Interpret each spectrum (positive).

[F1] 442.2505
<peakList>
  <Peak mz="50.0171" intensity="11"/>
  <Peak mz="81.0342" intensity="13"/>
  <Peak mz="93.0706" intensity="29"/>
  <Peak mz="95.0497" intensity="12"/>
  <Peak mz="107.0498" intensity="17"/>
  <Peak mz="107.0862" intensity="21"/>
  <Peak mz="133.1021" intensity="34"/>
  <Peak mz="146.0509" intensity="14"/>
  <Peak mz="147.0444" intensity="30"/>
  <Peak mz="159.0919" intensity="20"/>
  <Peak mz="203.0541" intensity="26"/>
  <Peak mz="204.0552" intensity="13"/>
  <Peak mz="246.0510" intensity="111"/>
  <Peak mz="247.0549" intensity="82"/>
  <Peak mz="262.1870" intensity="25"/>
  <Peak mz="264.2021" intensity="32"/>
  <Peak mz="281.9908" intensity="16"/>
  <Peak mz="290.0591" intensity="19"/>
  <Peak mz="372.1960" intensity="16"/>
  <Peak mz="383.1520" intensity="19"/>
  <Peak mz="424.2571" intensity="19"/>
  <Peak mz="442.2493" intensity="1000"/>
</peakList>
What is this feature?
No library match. No formula scored well. Losses from the precursor: C6H12O6 to 262.1870. By mass alone: 133.1021 C10H13+, 107.0862 C8H11+, 107.0498 C7H7O+, 95.0497 C6H7O+, 93.0706 C7H9+, 81.0342 C5H5O+. RT = 742 s

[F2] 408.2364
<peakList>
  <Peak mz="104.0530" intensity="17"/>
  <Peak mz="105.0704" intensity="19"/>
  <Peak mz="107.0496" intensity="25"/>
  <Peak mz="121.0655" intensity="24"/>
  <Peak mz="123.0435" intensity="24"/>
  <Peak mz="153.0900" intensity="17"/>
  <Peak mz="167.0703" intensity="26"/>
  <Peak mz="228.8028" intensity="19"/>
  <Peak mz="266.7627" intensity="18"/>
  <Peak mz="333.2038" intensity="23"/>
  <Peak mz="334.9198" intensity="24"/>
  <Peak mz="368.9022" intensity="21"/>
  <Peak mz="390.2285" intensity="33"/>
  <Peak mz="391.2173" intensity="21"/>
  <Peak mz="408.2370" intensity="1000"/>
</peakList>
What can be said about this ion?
Tentative composition C20H35NNaO6+. RT = 742 s

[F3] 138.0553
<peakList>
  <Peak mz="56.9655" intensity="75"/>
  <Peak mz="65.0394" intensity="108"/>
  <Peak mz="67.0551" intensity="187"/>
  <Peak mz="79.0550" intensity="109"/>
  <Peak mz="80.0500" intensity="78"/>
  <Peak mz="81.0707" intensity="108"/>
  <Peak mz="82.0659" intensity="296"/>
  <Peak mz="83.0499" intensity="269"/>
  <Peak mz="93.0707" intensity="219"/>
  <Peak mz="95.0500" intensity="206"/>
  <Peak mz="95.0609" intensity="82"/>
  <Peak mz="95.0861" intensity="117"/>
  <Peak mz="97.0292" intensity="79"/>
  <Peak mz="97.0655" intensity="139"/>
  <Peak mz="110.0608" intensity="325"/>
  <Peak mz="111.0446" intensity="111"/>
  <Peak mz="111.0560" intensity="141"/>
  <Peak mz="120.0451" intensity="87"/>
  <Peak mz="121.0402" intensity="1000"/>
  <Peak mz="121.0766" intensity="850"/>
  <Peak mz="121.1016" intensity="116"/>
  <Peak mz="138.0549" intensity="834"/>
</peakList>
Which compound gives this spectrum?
Tentative composition C7H8NO2+. RT = 748 s

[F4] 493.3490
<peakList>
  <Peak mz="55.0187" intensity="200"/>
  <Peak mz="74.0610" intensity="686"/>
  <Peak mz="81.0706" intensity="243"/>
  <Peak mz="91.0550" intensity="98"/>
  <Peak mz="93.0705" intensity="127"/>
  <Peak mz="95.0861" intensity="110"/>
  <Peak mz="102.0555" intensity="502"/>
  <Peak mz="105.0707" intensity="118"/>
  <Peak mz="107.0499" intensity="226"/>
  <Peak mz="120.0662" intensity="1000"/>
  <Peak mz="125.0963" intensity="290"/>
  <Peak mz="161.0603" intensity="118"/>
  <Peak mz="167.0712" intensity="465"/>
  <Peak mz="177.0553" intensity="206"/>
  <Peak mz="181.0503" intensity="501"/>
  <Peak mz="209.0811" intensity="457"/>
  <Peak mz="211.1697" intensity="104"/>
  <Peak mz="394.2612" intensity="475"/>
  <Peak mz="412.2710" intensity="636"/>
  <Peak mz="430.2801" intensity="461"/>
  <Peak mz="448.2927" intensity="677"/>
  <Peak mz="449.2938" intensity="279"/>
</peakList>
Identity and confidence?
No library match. No formula scored well. Losses from the precursor: C2H7N to 448.2927. By mass alone: 167.0712 C9H11O3+, 125.0963 C8H13O+, 120.0662 C4H10NO3+, 107.0499 C7H7O+, 105.0707 C8H9+, 102.0555 C4H8NO2+, 95.0861 C7H11+, 93.0705 C7H9+, 91.0550 C7H7+, 81.0706 C6H9+. RT = 730 s

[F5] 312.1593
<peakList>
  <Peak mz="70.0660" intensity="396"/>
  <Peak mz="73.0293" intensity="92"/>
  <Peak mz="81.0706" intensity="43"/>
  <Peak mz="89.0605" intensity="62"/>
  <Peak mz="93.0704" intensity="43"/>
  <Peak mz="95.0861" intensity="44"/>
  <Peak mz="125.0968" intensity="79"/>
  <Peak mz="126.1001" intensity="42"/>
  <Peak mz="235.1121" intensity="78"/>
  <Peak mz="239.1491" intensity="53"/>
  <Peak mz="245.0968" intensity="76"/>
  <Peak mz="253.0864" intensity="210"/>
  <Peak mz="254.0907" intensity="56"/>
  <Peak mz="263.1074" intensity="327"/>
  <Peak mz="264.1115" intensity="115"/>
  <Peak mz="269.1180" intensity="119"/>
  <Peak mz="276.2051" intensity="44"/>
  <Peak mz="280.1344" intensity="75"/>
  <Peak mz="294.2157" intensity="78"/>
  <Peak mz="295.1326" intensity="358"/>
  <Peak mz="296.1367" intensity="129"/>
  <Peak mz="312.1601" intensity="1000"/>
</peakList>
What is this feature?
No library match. No formula scored well. Losses from the precursor: CH4O to 280.1344, C3H9N to 253.0864. By mass alone: 125.0968 C8H13O+, 95.0861 C7H11+, 93.0704 C7H9+, 89.0605 C4H9O2+, 81.0706 C6H9+, 73.0293 C3H5O2+, 70.0660 C4H8N+. RT = 744 s

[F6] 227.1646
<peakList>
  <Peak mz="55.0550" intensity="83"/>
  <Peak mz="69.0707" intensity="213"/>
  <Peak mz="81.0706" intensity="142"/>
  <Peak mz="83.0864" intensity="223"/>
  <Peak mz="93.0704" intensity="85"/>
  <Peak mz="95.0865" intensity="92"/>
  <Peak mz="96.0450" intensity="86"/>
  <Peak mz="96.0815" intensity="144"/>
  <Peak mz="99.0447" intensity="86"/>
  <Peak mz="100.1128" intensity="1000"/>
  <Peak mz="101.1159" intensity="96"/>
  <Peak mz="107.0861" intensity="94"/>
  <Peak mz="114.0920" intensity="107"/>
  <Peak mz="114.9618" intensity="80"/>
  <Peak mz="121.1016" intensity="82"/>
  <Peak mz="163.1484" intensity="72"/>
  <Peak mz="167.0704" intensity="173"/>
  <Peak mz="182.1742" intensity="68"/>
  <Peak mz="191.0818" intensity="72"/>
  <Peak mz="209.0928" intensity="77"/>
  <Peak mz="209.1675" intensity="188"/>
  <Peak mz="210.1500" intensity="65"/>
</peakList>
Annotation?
Likely formula C13H22O3 ([M+H]+, ion C13H23O3+). Much of the strong signal is not assigned to this ion. RT = 748 s

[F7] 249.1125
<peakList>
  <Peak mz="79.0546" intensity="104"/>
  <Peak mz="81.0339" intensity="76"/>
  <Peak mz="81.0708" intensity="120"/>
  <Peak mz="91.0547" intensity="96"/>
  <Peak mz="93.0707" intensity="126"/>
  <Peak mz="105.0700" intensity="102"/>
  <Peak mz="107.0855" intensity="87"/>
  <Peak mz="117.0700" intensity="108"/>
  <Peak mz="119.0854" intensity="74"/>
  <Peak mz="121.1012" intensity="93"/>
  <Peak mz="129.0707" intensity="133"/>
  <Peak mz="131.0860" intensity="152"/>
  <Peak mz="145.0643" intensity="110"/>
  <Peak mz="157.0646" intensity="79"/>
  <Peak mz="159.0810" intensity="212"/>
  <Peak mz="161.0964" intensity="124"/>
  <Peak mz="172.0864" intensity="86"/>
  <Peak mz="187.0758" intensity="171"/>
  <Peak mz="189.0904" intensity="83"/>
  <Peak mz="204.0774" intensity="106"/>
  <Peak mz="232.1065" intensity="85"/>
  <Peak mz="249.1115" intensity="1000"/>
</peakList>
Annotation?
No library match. No formula scored well. Losses from the precursor: C5H8O4 to 117.0700. By mass alone: 159.0810 C11H11O+, 131.0860 C10H11+, 129.0707 C10H9+, 105.0700 C8H9+, 93.0707 C7H9+, 91.0547 C7H7+, 81.0339 C5H5O+, 79.0546 C6H7+. RT = 737 s

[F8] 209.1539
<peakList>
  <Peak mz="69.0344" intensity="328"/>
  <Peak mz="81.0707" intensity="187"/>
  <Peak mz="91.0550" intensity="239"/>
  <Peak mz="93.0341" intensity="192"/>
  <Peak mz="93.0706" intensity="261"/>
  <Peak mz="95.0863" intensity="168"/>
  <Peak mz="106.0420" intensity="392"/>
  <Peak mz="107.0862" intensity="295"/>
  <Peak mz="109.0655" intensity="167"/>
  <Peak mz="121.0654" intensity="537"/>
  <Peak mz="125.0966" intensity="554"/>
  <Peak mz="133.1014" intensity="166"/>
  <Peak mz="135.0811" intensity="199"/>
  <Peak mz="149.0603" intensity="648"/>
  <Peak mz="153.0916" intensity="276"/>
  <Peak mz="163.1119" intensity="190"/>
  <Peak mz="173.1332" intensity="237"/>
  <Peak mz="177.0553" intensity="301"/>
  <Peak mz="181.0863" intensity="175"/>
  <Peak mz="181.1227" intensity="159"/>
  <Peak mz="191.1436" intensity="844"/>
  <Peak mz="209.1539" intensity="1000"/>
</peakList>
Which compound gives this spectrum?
Likely formula C13H20O2 ([M+H]+, ion C13H21O2+). (p = 0.84). RT = 727 s.
Annotated peaks: 69.0344 C4H5O+; 81.0707 C6H9+; 91.0550 C7H7+; 93.0341 C6H5O+; 93.0706 C7H9+; 95.0863 C7H11+; 106.0420 C7H6O+•; 107.0862 C8H11+; 109.0655 C7H9O+; 121.0654 C8H9O+ (loss of C5H12O); 125.0966 C8H13O+ (loss of C5H8O); 133.1014 C10H13+ (loss of C3H8O2); 135.0811 C9H11O+ (loss of C4H10O); 153.0916 C9H13O2+ (loss of C4H8); 163.1119 C11H15O+ (loss of C2H6O); 173.1332 C13H17+ (loss of 2 H2O); 181.1227 C11H17O2+ (loss of C2H4); 191.1436 C13H19O+ (loss of H2O); 209.1539 C13H21O2+ precursor

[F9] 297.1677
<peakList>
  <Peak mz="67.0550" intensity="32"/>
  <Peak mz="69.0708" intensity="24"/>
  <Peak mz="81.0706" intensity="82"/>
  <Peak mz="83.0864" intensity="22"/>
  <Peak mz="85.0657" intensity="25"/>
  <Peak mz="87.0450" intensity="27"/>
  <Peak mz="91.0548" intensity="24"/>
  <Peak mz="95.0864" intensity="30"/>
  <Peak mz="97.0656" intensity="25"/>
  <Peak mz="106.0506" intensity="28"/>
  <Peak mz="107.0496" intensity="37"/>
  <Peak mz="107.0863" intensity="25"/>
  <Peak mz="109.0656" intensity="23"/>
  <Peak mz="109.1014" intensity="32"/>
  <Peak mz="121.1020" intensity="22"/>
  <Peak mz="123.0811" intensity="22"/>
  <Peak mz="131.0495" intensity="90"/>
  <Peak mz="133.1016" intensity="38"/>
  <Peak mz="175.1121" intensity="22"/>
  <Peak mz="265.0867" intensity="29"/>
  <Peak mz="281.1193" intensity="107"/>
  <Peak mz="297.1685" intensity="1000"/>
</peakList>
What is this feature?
Tentative composition C14H26NaO5+. This spectrum alone may not be enough to confirm it. (p = 0.77). RT = 741 s.
Annotated peaks: 67.0550 C5H7+; 69.0708 C5H9+; 81.0706 C6H9+; 83.0864 C6H11+; 85.0657 C5H9O+; 87.0450 C4H7O2+; 91.0548 C7H7+; 95.0864 C7H11+; 97.0656 C6H9O+; 107.0496 C7H7O+; 107.0863 C8H11+; 109.0656 C7H9O+; 109.1014 C8H13+; 121.1020 C9H13+; 123.0811 C8H11O+; 131.0495 C9H7O+; 133.1016 C10H13+; 175.1121 C12H15O+; 297.1685 C14H26NaO5+ precursor

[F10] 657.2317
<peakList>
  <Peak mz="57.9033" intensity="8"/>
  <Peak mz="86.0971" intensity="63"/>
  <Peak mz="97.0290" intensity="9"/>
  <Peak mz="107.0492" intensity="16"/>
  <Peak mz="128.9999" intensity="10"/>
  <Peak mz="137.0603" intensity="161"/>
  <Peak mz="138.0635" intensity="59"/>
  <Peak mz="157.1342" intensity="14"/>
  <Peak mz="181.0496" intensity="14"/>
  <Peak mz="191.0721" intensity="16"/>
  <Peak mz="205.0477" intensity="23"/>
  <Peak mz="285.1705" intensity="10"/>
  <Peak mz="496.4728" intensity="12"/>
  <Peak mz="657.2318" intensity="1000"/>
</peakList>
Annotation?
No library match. No formula scored well. By mass alone: 157.1342 C8H17N2O+, 107.0492 C7H7O+, 97.0290 C5H5O2+, 86.0971 C5H12N+. RT = 742 s

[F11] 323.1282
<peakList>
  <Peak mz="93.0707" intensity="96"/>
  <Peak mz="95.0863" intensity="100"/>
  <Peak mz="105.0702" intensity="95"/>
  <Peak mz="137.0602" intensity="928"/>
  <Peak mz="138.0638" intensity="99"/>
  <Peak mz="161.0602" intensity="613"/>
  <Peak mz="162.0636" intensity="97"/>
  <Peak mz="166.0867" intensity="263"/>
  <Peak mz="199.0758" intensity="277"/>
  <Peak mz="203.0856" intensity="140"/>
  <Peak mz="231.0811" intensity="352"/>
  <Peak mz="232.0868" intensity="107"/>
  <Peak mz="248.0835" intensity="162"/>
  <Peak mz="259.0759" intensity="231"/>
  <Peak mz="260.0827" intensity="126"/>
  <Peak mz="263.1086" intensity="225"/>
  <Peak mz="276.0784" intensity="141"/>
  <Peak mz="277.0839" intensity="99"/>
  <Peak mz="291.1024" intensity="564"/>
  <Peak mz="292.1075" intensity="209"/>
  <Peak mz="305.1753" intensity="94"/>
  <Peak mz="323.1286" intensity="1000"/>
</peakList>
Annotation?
Tentative composition C20H19O4+. (p = 0.88). RT = 730 s.
Annotated peaks: 93.0707 C7H9+; 95.0863 C7H11+; 105.0702 C8H9+; 137.0602 C8H9O2+; 161.0602 C10H9O2+; 199.0758 C13H11O2+; 231.0811 C17H11O+ (loss of C3H8O3); 259.0759 C18H11O2+ (loss of C2H8O2); 263.1086 C18H15O2+ (loss of C2H4O2); 291.1024 C19H15O3+ (loss of CH4O); 323.1286 C20H19O4+ precursor

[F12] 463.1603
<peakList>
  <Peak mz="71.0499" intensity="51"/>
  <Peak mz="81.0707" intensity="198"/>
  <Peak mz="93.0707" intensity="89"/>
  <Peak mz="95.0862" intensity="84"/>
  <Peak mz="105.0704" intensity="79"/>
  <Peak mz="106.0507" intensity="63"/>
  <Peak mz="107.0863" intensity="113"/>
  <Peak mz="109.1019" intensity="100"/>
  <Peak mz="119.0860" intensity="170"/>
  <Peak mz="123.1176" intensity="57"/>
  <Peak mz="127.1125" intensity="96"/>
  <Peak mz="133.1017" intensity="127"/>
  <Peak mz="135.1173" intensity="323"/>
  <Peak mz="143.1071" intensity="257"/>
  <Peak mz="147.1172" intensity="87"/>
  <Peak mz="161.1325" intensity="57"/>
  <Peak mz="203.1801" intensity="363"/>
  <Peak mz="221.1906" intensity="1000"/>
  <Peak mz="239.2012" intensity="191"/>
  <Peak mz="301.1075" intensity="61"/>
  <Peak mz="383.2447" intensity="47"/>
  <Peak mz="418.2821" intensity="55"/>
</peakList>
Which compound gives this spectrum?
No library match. Tentative formulas, best first: C23H27O10+, score 0.86. Under C23H27O10+: peaks explained: 203.1801 C15H23+, 161.1325 C12H17+, 147.1172 C11H15+, 143.1071 C8H15O2+, 135.1173 C10H15+, 133.1017 C10H13+, 127.1125 C8H15O+, 123.1176 C9H15+, 119.0860 C9H11+, 109.1019 C8H13+, 107.0863 C8H11+, 105.0704 C8H9+, 95.0862 C7H11+, 93.0707 C7H9+, 81.0707 C6H9+, 71.0499 C4H7O+. RT = 731 s

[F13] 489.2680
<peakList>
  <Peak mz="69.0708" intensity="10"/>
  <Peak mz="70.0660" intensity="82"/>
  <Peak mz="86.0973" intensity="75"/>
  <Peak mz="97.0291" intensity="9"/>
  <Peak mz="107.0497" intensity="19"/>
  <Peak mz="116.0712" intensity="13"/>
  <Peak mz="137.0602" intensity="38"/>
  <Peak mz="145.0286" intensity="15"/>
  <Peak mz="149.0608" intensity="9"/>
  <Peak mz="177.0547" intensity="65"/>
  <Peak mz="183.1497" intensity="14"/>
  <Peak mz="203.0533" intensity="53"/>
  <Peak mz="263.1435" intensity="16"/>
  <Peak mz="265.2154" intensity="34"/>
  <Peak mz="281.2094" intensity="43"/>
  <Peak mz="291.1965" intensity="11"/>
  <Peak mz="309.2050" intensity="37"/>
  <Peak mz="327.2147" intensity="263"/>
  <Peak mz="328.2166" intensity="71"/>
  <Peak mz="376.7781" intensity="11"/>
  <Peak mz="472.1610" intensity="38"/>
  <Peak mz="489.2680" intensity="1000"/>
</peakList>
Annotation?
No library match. No formula scored well. Losses from the precursor: C6H12O6 to 309.2050. By mass alone: 116.0712 C5H10NO2+, 107.0497 C7H7O+, 86.0973 C5H12N+, 70.0660 C4H8N+. RT = 728 s

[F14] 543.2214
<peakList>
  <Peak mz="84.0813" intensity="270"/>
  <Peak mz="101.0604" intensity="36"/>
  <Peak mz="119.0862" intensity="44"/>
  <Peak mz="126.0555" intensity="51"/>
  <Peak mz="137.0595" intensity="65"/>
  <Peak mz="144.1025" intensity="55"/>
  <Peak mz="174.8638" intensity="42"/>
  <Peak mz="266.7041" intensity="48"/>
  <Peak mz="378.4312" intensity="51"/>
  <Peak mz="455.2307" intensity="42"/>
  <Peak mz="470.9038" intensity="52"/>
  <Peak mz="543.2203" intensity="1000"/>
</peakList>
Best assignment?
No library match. No formula scored well. By mass alone: 144.1025 C7H14NO2+, 126.0555 C6H8NO2+, 119.0862 C9H11+, 101.0604 C5H9O2+, 84.0813 C5H10N+. RT = 745 s

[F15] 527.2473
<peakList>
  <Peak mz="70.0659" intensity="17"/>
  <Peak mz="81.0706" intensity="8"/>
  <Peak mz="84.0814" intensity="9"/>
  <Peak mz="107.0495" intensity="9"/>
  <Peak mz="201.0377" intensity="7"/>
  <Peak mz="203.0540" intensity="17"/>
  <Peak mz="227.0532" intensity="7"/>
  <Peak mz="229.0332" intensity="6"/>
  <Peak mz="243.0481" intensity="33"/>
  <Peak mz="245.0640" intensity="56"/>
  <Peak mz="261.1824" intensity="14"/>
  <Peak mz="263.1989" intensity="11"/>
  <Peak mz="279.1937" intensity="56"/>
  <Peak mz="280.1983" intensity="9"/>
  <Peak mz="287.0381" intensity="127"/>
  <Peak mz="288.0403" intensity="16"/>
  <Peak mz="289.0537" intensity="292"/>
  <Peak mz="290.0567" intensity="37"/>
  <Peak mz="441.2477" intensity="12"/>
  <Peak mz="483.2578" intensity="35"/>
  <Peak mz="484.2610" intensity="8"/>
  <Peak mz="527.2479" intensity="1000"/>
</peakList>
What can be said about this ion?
Likely formula C24H40O11 ([M+Na]+, ion C24H40NaO11+). (p = 0.87). RT = 741 s.
Annotated peaks: 203.0540 C6H12NaO6+; 243.0481 C8H12NaO7+; 245.0640 C8H14NaO7+; 279.1937 C15H28NaO3+; 287.0381 C9H12NaO9+; 289.0537 C9H14NaO9+; 441.2477 C21H38NaO8+ (loss of C3H2O3); 483.2578 C23H40NaO9+ (loss of CO2); 527.2479 C24H40NaO11+ precursor

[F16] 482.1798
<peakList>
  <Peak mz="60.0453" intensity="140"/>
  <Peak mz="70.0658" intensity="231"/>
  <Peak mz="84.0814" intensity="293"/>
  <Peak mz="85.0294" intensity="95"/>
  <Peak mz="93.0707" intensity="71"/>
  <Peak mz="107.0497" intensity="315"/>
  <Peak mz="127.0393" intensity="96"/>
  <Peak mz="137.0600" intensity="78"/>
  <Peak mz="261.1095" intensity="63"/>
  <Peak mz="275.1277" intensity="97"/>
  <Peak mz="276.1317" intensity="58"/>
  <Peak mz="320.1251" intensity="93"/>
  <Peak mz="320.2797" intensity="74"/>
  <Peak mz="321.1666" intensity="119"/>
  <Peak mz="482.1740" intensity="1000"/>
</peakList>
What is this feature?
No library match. No formula scored well. By mass alone: 127.0393 C6H7O3+, 107.0497 C7H7O+, 93.0707 C7H9+, 85.0294 C4H5O2+, 84.0814 C5H10N+, 70.0658 C4H8N+. RT = 737 s

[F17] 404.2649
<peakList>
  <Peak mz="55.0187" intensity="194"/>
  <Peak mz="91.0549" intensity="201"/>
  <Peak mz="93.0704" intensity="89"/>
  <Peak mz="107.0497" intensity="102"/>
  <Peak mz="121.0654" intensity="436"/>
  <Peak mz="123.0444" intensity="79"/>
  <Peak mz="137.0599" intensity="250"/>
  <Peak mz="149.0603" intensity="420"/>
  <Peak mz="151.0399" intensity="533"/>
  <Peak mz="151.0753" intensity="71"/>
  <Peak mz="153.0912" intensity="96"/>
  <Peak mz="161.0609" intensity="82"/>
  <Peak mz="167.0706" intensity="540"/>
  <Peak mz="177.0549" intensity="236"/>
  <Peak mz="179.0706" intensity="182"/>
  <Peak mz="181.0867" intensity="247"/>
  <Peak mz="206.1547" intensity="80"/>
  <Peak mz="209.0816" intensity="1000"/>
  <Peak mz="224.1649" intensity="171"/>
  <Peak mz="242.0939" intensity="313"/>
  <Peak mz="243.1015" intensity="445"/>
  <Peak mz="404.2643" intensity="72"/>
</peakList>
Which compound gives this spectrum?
Tentative composition C20H38NO7+. (p = 0.65). RT = 731 s.
Annotated peaks: 55.0187 C3H3O+; 91.0549 C7H7+; 93.0704 C7H9+; 107.0497 C7H7O+; 121.0654 C8H9O+; 123.0444 C7H7O2+; 137.0599 C8H9O2+; 149.0603 C9H9O2+; 151.0399 C8H7O3+; 151.0753 C9H11O2+; 153.0912 C9H13O2+; 161.0609 C10H9O2+; 167.0706 C9H11O3+; 177.0549 C10H9O3+; 179.0706 C10H11O3+; 181.0867 C10H13O3+; 206.1547 C13H20NO+; 209.0816 C11H13O4+; 224.1649 C13H22NO2+; 404.2643 C20H38NO7+ precursor

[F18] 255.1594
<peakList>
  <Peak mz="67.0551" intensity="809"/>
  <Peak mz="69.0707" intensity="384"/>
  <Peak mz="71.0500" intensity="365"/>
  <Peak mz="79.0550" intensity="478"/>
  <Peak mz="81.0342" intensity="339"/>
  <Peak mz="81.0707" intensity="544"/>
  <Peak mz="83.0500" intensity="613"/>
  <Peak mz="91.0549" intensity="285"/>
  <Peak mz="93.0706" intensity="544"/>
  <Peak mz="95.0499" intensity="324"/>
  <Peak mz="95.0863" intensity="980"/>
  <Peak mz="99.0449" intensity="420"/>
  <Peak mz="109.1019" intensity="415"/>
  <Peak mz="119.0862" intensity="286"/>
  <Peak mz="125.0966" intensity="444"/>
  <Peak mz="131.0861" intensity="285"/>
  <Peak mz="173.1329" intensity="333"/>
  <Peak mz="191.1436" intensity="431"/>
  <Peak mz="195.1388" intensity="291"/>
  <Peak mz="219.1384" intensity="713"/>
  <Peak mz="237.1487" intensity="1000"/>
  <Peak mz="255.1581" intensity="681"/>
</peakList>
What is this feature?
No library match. No formula scored well. Losses from the precursor: H2O to 237.1487, 2 H2O to 219.1384, CH2O2 + H2O to 191.1436, C6H10O4 to 109.1019. By mass alone: 125.0966 C8H13O+, 119.0862 C9H11+, 109.1019 C8H13+, 99.0449 C5H7O2+, 95.0863 C7H11+, 95.0499 C6H7O+, 93.0706 C7H9+, 91.0549 C7H7+, 83.0500 C5H7O+, 81.0707 C6H9+, 81.0342 C5H5O+, 79.0550 C6H7+, 71.0500 C4H7O+, 69.0707 C5H9+, 67.0551 C5H7+. RT = 735 s

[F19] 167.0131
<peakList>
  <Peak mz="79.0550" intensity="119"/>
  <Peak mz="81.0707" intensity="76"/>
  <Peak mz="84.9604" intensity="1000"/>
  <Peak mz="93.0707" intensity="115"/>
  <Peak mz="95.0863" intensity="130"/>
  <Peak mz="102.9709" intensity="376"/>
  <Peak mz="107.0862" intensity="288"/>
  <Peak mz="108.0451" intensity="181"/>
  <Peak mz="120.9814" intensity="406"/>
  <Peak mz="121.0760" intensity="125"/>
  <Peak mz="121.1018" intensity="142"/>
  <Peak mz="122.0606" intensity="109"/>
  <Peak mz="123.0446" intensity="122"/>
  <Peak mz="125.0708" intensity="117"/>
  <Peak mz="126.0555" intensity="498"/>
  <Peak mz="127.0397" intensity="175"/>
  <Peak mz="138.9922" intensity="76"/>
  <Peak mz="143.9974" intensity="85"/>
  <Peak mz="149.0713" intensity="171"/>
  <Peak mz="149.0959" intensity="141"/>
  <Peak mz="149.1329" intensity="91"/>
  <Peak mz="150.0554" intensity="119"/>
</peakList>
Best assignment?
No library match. No formula scored well. RT = 739 s

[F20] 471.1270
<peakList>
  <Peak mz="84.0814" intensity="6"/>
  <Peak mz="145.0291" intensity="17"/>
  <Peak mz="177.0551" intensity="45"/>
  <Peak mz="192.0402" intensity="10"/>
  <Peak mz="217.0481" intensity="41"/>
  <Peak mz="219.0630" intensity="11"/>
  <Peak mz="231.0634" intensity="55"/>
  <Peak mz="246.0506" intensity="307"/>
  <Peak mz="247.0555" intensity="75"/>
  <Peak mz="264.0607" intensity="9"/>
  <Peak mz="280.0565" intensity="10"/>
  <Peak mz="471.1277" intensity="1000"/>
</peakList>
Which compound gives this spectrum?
Likely formula C22H24O10 ([M+Na]+, ion C22H24NaO10+). (p = 0.89). RT = 738 s.
Annotated peaks: 145.0291 C9H5O2+; 177.0551 C10H9O3+; 217.0481 C10H10NaO4+; 231.0634 C11H12NaO4+; 246.0506 C11H11NaO5+•; 471.1277 C22H24NaO10+ precursor

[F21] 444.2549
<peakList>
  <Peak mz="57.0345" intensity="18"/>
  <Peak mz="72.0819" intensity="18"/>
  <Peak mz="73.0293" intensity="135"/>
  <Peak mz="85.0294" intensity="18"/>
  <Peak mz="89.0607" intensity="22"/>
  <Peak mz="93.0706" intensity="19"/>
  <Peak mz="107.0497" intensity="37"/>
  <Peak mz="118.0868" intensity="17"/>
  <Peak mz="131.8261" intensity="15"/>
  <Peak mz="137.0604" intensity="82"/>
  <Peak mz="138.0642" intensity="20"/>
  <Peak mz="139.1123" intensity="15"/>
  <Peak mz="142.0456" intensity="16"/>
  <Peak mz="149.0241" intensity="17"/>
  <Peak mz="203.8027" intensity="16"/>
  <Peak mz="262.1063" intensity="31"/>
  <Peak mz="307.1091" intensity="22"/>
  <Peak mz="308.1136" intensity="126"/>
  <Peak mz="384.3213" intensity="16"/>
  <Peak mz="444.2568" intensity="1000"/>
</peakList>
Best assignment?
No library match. No formula scored well. By mass alone: 139.1123 C9H15O+, 118.0868 C5H12NO2+, 107.0497 C7H7O+, 93.0706 C7H9+, 89.0607 C4H9O2+, 85.0294 C4H5O2+, 73.0293 C3H5O2+. RT = 734 s

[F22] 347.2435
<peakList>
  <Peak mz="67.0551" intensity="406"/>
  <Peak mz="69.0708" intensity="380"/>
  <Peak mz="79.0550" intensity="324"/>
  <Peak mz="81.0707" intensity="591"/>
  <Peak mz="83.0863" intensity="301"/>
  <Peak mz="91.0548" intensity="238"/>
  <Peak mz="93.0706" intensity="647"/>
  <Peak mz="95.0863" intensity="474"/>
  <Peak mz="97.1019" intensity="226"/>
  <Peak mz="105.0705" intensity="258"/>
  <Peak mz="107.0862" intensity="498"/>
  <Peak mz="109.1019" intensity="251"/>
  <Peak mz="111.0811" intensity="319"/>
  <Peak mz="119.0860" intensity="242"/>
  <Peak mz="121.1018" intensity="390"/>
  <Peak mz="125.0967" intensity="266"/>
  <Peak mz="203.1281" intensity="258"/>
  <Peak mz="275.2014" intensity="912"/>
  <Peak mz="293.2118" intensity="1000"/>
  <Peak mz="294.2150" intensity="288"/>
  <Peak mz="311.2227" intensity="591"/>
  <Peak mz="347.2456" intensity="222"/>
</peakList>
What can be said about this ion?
Tentatively the lipid FA 18:1;O4 (C18H34O6, [M+H]+). (p = 0.67). RT = 747 s.
Annotated peaks: 67.0551 C5H7+; 69.0708 C5H9+; 79.0550 C6H7+; 81.0707 C6H9+; 83.0863 C6H11+; 91.0548 C7H7+; 93.0706 C7H9+; 95.0863 C7H11+; 97.1019 C7H13+; 105.0705 C8H9+; 107.0862 C8H11+; 109.1019 C8H13+; 111.0811 C7H11O+; 119.0860 C9H11+; 121.1018 C9H13+; 125.0967 C8H13O+; 203.1281 C10H19O4+; 275.2014 C18H27O2+ (loss of H8O4); 293.2118 C18H29O3+ (loss of 3 H2O); 311.2227 C18H31O4+ (loss of 2 H2O); 347.2456 C18H35O6+ precursor

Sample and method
Sample origin: Cyrtopodium glutiniferum
Mass spectrometer: Q Exactive Plus
Preparation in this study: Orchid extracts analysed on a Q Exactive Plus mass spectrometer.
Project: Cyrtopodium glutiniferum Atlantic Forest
